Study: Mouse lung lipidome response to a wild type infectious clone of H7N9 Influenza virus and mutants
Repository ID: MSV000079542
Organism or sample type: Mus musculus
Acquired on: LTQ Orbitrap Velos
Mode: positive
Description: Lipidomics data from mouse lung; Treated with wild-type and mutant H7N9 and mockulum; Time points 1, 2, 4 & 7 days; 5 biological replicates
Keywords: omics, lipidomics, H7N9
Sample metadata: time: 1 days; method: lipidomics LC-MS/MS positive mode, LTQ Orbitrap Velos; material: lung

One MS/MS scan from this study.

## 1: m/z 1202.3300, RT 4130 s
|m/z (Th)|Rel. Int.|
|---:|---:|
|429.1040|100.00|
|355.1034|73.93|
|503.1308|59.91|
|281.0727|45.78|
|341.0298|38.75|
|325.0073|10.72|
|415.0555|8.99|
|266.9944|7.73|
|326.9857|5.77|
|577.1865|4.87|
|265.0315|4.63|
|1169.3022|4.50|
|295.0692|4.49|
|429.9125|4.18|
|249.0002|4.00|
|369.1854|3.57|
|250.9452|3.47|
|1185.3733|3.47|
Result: Reads as siloxane background ion. This scan alone may not settle the call. Estimated probability 0.93.
